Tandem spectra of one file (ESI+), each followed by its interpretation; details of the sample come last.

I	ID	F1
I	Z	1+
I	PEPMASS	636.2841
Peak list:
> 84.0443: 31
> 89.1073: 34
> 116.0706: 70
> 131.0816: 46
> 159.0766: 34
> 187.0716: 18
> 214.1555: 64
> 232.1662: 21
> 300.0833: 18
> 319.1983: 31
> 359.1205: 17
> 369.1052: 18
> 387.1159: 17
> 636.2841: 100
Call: Ion formula probably C24H42N7O13+. (p = 0.56). Elutes at 1.4 min.
Annotated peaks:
  m/z 636.2841 C24H42N7O13+ precursor
  m/z 387.1159 C14H19N4O9+
  m/z 369.1052 C14H17N4O8+
  m/z 359.1205 C13H19N4O8+
  m/z 319.1983 C13H27N4O5+
  m/z 232.1662 C10H22N3O3+
  m/z 214.1555 C10H20N3O2+
  m/z 187.0716 C7H11N2O4+
  m/z 159.0766 C6H11N2O3+
  m/z 131.0816 C5H11N2O2+
  m/z 116.0706 C5H10NO2+
  m/z 89.1073 C4H13N2+
  m/z 84.0443 C4H6NO+

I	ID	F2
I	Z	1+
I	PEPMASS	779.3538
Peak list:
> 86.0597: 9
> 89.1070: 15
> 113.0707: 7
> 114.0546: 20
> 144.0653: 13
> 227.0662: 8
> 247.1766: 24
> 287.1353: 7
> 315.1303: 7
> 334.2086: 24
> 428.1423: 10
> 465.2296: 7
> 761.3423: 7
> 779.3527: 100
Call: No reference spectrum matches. Formula: undetermined. Losses from the precursor: H2O to 761.3423. Low-mass fragments fit 144.0653 C6H10NO3+, 114.0546 C5H8NO2+, 113.0707 C5H9N2O+, 89.1070 C4H13N2+, 86.0597 C4H8NO+. Elutes at 1.4 min.

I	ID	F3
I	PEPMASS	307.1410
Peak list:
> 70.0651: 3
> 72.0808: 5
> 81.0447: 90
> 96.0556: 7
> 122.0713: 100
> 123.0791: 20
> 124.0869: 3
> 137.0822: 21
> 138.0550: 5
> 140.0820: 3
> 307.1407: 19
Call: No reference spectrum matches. Ranked ion formulas (unconfirmed): C14H19N4O4+ 0.84. Top candidate: [M+H]+ of C14H18N4O4. Under C14H19N4O4+: main product ions: 138.0550 C7H8NO2+, 137.0822 C6H9N4+, 122.0713 C6H8N3+, 96.0556 C4H6N3+, 81.0447 C4H5N2+, 72.0808 C4H10N+. Elutes at 1.4 min.

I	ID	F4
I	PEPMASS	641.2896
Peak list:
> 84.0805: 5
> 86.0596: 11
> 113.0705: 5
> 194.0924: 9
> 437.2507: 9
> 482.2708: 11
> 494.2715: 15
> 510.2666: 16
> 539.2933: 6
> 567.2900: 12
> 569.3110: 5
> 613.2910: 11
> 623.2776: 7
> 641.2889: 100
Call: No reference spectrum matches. Formula: undetermined. Losses from the precursor: H2O to 623.2776, C2H2O3 to 567.2900. Low-mass fragments fit 113.0705 C5H9N2O+, 86.0596 C4H8NO+, 84.0805 C5H10N+. Often a marker: 84.0805 (lysine or pipecolate immonium); isomers are possible. Elutes at 1.6 min.

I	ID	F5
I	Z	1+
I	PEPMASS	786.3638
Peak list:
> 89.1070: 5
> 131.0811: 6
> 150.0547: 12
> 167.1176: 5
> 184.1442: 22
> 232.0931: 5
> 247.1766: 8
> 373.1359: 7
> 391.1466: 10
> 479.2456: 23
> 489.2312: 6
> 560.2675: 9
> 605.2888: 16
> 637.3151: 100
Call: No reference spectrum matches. Formula: undetermined. Low-mass fragments fit 131.0811 C5H11N2O2+, 89.1070 C4H13N2+. Elutes at 1.5 min.

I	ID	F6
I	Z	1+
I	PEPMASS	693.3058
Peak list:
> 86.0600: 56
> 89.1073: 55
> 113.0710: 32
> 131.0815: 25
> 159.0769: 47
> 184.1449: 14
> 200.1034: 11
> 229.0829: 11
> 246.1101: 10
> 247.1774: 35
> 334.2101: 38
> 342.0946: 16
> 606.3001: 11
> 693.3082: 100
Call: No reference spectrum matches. Formula: undetermined. Low-mass fragments fit 159.0769 C6H11N2O3+, 131.0815 C5H11N2O2+, 113.0710 C5H9N2O+, 89.1073 C4H13N2+, 86.0600 C4H8NO+. Elutes at 1.4 min.

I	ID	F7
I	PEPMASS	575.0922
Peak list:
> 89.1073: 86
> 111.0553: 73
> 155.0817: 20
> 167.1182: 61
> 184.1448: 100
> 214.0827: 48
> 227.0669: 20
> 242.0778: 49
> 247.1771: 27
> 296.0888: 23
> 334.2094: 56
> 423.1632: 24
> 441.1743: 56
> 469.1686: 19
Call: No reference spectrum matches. Formula: undetermined. Low-mass fragments fit 167.1182 C9H15N2O+, 155.0817 C7H11N2O2+, 111.0553 C5H7N2O+, 89.1073 C4H13N2+. Elutes at 1.5 min.

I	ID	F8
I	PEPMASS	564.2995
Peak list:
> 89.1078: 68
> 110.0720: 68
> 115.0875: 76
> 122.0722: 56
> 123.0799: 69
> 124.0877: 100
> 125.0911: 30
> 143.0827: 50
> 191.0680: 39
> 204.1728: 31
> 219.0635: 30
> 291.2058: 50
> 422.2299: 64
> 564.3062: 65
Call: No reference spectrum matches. Formula: undetermined. Low-mass fragments fit 89.1078 C4H13N2+. Elutes at 1.6 min.

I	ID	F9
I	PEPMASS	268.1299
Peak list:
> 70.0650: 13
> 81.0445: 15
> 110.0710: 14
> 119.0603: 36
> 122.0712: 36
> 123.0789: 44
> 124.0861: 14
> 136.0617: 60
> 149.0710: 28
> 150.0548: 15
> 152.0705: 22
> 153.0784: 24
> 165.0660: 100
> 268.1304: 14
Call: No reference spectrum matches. Formula: undetermined. Losses from the precursor: C6H10O4 to 122.0712. Low-mass fragments fit 152.0705 C8H10NO2+, 136.0617 C5H6N5+, 122.0712 C6H8N3+, 119.0603 C7H7N2+, 110.0710 C5H8N3+, 81.0445 C4H5N2+, 70.0650 C4H8N+. Often a marker: 136.0617 (protonated adenine); isomers are possible. Elutes at 1.5 min.

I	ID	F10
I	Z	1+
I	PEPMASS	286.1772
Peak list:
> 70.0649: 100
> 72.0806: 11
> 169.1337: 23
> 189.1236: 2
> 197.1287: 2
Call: Tentatively Pro-Val-Ala, CC(NC(=O)C(NC(=O)C1CCCN1)C(C)C)C(=O)O or a related isomer (C13H23N3O4, [M+H]+). Likely class: Carboxylic acids and derivatives. (p = 0.69). Elutes at 1.4 min.
Candidates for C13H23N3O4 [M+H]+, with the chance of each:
  Pro-Val-Ala, CC(NC(=O)C(NC(=O)C1CCCN1)C(C)C)C(=O)O 69%
  none of these 31%
Annotated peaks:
  m/z 169.1337 C9H17N2O+
  m/z 72.0806 C4H10N+
  m/z 70.0649 C4H8N+

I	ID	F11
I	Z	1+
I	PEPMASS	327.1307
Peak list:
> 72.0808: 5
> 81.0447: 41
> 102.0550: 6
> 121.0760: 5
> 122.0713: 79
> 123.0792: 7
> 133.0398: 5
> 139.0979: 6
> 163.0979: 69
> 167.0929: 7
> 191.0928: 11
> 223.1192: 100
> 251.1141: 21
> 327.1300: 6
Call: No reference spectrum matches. Ranked ion formulas (unconfirmed): C13H19N4O6+ 0.45. Low-mass fragments fit 167.0929 C7H11N4O+, 163.0979 C8H11N4+, 139.0979 C6H11N4+, 122.0713 C6H8N3+, 102.0550 C4H8NO2+, 81.0447 C4H5N2+, 72.0808 C4H10N+. Elutes at 1.4 min.

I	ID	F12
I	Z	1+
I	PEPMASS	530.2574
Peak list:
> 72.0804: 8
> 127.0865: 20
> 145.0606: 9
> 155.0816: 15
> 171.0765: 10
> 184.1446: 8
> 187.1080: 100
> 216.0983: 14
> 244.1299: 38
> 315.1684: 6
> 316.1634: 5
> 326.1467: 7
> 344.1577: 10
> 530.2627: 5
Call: C21H36N7O9+; most likely C21H35N7O9 as [M+H]+. No structure assigned. This scan alone may not settle the call. (p = 0.77). Elutes at 1.4 min.
Annotated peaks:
  m/z 530.2627 C21H36N7O9+ precursor
  m/z 344.1577 C13H22N5O6+
  m/z 326.1467 C13H20N5O5+
  m/z 216.0983 C8H14N3O4+
  m/z 187.1080 C8H15N2O3+
  m/z 184.1446 C9H18N3O+
  m/z 171.0765 C7H11N2O3+
  m/z 155.0816 C7H11N2O2+
  m/z 145.0606 C5H9N2O3+
  m/z 127.0865 C6H11N2O+
  m/z 72.0804 C4H10N+

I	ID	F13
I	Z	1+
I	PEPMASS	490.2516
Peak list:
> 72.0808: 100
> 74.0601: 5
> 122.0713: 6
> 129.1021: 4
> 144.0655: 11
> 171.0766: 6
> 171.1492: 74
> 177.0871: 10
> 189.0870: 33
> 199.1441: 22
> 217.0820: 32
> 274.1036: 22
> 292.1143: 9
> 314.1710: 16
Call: Ion formula probably C20H36N5O9+. (p = 0.89). Elutes at 1.4 min.
Candidates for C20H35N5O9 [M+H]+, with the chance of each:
  CC(NC(=O)C(CC(=O)O)NC(=O)C(CO)NC(=O)C(NC(=O)C(N)C(C)C)C(C)C)C(=O)O (in silico) 9%
  CC(C)C(N)C(=O)NC(CC(=O)O)C(=O)NC(C(=O)NCC(=O)NC(C(=O)O)C(C)C)C(C)O (in silico) 5%
  none of these 86%
Annotated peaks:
  m/z 314.1710 C14H24N3O5+
  m/z 292.1143 C10H18N3O7+
  m/z 274.1036 C10H16N3O6+
  m/z 217.0820 C8H13N2O5+
  m/z 199.1441 C10H19N2O2+
  m/z 189.0870 C7H13N2O4+
  m/z 177.0871 C6H13N2O4+
  m/z 171.1492 C9H19N2O+
  m/z 171.0766 C7H11N2O3+
  m/z 144.0655 C6H10NO3+
  m/z 129.1021 C6H13N2O+
  m/z 122.0713 C6H8N3+
  m/z 74.0601 C3H8NO+
  m/z 72.0808 C4H10N+

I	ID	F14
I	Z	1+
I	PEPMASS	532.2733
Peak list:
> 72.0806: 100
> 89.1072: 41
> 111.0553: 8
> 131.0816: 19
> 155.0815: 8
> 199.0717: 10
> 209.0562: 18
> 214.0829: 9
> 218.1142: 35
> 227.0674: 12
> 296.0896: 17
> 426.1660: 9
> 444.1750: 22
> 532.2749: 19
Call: Ion formula probably C21H38N7O9+. Another ion of the same compound would help confirm this. (p = 0.58). Elutes at 1.5 min.
Annotated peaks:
  m/z 532.2749 C21H38N7O9+ precursor
  m/z 296.0896 C14H16O7+•
  m/z 199.0717 C8H11N2O4+
  m/z 155.0815 C7H11N2O2+
  m/z 131.0816 C5H11N2O2+
  m/z 111.0553 C5H7N2O+
  m/z 89.1072 C4H13N2+
  m/z 72.0806 C4H10N+

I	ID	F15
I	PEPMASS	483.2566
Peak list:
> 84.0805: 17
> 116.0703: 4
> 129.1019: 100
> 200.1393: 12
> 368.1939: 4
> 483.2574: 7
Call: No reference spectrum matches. Formula: undetermined. Low-mass fragments fit 84.0805 C5H10N+. Often a marker: 84.0805 (lysine or pipecolate immonium); isomers are possible. Elutes at 1.5 min.

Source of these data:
Source: Burkholderia
Instrument: Orbitrap ID-X
Run details: method: Orbitrap ID-X LC-MS/MS; extract: XAD resin
Title: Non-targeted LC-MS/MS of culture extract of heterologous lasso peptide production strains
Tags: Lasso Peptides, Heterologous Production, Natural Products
